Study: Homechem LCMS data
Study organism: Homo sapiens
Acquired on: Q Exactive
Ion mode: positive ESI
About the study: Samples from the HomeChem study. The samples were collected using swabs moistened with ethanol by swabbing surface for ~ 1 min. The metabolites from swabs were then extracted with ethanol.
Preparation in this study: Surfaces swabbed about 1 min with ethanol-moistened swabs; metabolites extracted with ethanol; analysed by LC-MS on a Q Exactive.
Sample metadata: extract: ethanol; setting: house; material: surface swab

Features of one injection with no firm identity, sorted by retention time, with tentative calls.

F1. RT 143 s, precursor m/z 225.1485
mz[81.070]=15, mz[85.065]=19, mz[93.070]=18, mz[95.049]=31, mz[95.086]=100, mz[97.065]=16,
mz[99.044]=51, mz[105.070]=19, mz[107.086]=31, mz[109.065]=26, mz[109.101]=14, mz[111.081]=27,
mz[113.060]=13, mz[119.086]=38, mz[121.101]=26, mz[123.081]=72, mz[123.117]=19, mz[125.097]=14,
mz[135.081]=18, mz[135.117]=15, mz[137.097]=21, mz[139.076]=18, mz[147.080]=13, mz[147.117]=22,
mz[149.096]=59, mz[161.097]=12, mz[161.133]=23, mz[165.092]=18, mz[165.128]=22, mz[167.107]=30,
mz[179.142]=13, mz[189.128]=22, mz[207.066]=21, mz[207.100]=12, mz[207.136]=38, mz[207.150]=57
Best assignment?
C13H21O3+; most likely C13H20O3 as [M+H]+. No structure assigned.
Assigned peaks: 81.070: C6H9+ loss of C7H12O3 | 85.065: C5H9O+ loss of C8H12O2 | 93.070: C7H9+ loss of C6H12O3 | 95.049: C6H7O+ loss of C7H14O2 | 95.086: C7H11+ loss of C6H10O3 | 97.065: C6H9O+ loss of C7H12O2 | 99.044: C5H7O2+ loss of C8H14O | 105.070: C8H9+ loss of C5H12O3 | 107.086: C8H11+ loss of C5H10O3 | 109.065: C7H9O+ loss of C6H12O2 | 109.101: C8H13+ loss of C5H8O3 | 111.081: C7H11O+ loss of C6H10O2 | 113.060: C6H9O2+ loss of C7H12O | 119.086: C9H11+ loss of C4H10O3 | 121.101: C9H13+ loss of C4H8O3 | 123.081: C8H11O+ loss of C5H10O2 | 123.117: C9H15+ loss of C4H6O3 | 135.081: C9H11O+ loss of C4H10O2 | 135.117: C10H15+ loss of C3H6O3 | 137.097: C9H13O+ loss of C4H8O2 | 139.076: C8H11O2+ loss of C5H10O | 147.080: C10H11O+ loss of C3H10O2 | 147.117: C11H15+ loss of C2H6O3 | 149.096: C10H13O+ loss of C3H8O2 | 161.097: C11H13O+ loss of C2H8O2 | 161.133: C12H17+ loss of CH2O2 + H2O | 165.092: C10H13O2+ loss of C3H8O | 165.128: C11H17O+ loss of C2H4O2 | 167.107: C10H15O2+ loss of C3H6O | 189.128: C13H17O+ loss of 2 H2O

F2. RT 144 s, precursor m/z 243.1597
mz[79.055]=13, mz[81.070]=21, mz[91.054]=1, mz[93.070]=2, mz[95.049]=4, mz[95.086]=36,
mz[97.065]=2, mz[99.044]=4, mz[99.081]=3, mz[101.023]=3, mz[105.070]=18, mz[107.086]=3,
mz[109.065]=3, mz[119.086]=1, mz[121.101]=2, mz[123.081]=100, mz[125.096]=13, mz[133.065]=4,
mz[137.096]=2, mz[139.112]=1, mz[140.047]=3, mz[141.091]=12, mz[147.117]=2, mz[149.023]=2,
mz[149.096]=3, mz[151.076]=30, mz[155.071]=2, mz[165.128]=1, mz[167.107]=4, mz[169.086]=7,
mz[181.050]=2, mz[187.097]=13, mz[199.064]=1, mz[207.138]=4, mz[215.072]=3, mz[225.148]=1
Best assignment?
C13H23O4+; most likely C13H22O4 as [M+H]+. No structure assigned.
Assigned peaks: 79.055: C6H7+ loss of C7H16O4 | 81.070: C6H9+ loss of C7H14O4 | 95.086: C7H11+ loss of C6H12O4 | 99.044: C5H7O2+ loss of C8H16O2 | 105.070: C8H9+ loss of C5H14O4 | 123.081: C8H11O+ loss of C5H12O3 | 141.091: C8H13O2+ loss of C5H10O2 | 167.107: C10H15O2+ loss of C3H8O2 | 169.086: C9H13O3+ loss of C4H10O | 187.097: C9H15O4+ loss of C4H8

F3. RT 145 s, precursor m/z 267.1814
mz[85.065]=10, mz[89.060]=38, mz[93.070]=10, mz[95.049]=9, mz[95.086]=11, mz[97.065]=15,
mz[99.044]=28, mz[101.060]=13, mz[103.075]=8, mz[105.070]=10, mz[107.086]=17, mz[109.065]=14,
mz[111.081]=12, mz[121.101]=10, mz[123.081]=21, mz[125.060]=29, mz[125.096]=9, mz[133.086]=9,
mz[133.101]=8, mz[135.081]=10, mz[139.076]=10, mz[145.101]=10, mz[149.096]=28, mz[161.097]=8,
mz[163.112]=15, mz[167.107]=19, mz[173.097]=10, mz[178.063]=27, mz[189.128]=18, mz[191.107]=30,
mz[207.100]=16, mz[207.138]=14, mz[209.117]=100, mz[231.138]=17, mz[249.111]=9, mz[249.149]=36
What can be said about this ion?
Best ion formula, uncertain: C12H27O6+.
Assigned peaks: 85.065: C5H9O+ loss of C7H18O5 | 89.060: C4H9O2+ loss of C8H18O4 | 93.070: C7H9+ loss of C5H18O6 | 95.049: C6H7O+ loss of C6H20O5 | 95.086: C7H11+ loss of C5H16O6 | 97.065: C6H9O+ loss of C6H18O5 | 99.044: C5H7O2+ loss of C7H20O4 | 101.060: C5H9O2+ loss of C7H18O4 | 103.075: C5H11O2+ loss of C7H16O4 | 105.070: C8H9+ loss of C4H18O6 | 107.086: C8H11+ loss of C4H16O6 | 109.065: C7H9O+ loss of C5H18O5 | 111.081: C7H11O+ loss of C5H16O5 | 121.101: C9H13+ loss of C3H14O6 | 123.081: C8H11O+ loss of C4H16O5 | 125.060: C7H9O2+ loss of C5H18O4 | 133.086: C6H13O3+ loss of C6H14O3 | 133.101: C10H13+ loss of C2H14O6 | 135.081: C9H11O+ loss of C3H16O5 | 139.076: C8H11O2+ loss of C4H16O4 | 145.101: C11H13+ loss of CH14O6 | 149.096: C10H13O+ loss of C2H14O5 | 163.112: C11H15O+ loss of CH12O5 | 167.107: C10H15O2+ loss of C2H12O4

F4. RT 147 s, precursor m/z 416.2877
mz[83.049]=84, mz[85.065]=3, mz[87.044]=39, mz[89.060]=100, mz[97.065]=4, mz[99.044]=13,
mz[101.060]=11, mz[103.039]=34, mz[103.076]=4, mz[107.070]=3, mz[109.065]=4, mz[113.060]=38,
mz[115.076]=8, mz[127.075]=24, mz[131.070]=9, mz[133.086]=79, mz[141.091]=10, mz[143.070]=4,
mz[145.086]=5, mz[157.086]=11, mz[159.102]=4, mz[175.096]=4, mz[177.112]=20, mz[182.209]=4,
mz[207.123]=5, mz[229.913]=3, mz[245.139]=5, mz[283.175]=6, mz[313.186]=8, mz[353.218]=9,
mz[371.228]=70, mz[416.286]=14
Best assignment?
C18H42NO9+; most likely C18H38O9 as [M+NH4]+. No structure assigned. A better scan would help confirm this.
Assigned peaks: 83.049: C5H7O+ | 87.044: C4H7O2+ | 89.060: C4H9O2+ | 97.065: C6H9O+ | 99.044: C5H7O2+ | 101.060: C5H9O2+ | 103.039: C4H7O3+ | 113.060: C6H9O2+ | 115.076: C6H11O2+ | 127.075: C7H11O2+ | 131.070: C6H11O3+ | 133.086: C6H13O3+ | 141.091: C8H13O2+ | 143.070: C7H11O3+ | 145.086: C7H13O3+ | 157.086: C8H13O3+ | 175.096: C8H15O4+ | 177.112: C8H17O4+ | 207.123: C9H19O5+ | 283.175: C12H27O7+ loss of C6H15NO2 | 313.186: C13H29O8+ loss of C5H13NO | 353.218: C16H33O8+ loss of C2H9NO | 371.228: C16H35O9+ loss of C2H7N | 416.286: C18H42NO9+ (precursor)

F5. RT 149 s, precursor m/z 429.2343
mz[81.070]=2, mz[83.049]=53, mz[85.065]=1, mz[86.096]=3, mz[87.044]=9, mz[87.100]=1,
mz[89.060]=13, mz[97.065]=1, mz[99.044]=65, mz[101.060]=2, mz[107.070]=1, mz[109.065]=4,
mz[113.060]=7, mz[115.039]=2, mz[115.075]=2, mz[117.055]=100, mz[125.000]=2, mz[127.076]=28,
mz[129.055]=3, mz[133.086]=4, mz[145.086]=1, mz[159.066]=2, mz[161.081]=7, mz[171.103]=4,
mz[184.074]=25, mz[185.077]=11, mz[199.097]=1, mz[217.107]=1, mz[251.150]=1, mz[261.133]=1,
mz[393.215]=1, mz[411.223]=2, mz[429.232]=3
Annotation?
C18H37O11+; most likely C18H36O11 as [M+H]+. No structure assigned. A better scan would help confirm this.
Assigned peaks: 83.049: C5H7O+ | 87.044: C4H7O2+ | 89.060: C4H9O2+ | 99.044: C5H7O2+ | 109.065: C7H9O+ | 113.060: C6H9O2+ | 117.055: C5H9O3+ | 127.076: C7H11O2+ | 133.086: C6H13O3+ | 161.081: C7H13O4+ | 184.074: C9H12O4+• | 429.232: C18H37O11+ (precursor)

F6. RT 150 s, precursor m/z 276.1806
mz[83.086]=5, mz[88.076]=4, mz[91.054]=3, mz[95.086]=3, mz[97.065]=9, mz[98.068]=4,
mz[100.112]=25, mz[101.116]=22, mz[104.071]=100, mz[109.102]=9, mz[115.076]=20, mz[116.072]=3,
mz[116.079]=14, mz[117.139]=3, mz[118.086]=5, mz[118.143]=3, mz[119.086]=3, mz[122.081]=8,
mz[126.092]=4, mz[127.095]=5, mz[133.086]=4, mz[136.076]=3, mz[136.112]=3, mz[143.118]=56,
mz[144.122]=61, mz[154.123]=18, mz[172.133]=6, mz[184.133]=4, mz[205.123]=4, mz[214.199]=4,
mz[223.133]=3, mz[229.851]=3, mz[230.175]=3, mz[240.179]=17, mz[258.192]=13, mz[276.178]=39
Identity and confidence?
Ion formula C13H26NO5+; adduct and structure open. A better scan would help confirm this.

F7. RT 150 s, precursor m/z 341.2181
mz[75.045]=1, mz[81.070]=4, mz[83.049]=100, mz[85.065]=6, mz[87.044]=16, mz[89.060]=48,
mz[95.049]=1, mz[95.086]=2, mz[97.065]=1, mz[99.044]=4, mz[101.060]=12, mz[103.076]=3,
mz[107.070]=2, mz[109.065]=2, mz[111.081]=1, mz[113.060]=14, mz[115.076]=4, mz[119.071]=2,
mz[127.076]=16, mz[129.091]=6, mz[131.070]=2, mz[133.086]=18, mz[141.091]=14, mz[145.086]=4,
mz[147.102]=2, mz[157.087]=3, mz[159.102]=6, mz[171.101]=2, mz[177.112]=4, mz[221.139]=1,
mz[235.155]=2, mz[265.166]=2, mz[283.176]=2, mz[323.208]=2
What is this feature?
[M+H]+ of C15H32O8; best candidate, uncertain: COCCOCCOCCOCCOCCOCCOCCO. Likely class: Organooxygen compounds. A better scan would help confirm this.
Assigned peaks: 81.070: C6H9+ | 83.049: C5H7O+ | 85.065: C5H9O+ | 87.044: C4H7O2+ | 89.060: C4H9O2+ | 101.060: C5H9O2+ | 113.060: C6H9O2+ | 115.076: C6H11O2+ | 127.076: C7H11O2+ | 129.091: C7H13O2+ | 133.086: C6H13O3+ | 141.091: C8H13O2+ | 159.102: C8H15O3+ loss of C7H18O5
Possible structures for C15H32O8 [M+H]+ (probability): COCCOCCOCCOCCOCCOCCOCCO: 57% | none of these: 43%

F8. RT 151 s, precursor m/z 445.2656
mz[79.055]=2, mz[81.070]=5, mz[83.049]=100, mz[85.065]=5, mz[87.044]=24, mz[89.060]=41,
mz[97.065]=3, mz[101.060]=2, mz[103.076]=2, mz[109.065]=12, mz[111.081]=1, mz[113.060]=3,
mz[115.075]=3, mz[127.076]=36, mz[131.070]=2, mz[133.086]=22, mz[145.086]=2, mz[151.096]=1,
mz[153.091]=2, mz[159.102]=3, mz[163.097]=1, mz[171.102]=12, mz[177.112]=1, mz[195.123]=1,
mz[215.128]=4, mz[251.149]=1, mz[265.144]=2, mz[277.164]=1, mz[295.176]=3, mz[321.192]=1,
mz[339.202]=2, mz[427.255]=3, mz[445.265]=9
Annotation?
C19H41O11+; most likely C19H40O11 as [M+H]+. No structure assigned.
Assigned peaks: 81.070: C6H9+ | 83.049: C5H7O+ | 85.065: C5H9O+ | 87.044: C4H7O2+ | 89.060: C4H9O2+ | 109.065: C7H9O+ | 127.076: C7H11O2+ | 133.086: C6H13O3+ | 171.102: C9H15O3+ | 215.128: C11H19O4+ | 445.265: C19H41O11+ (precursor)
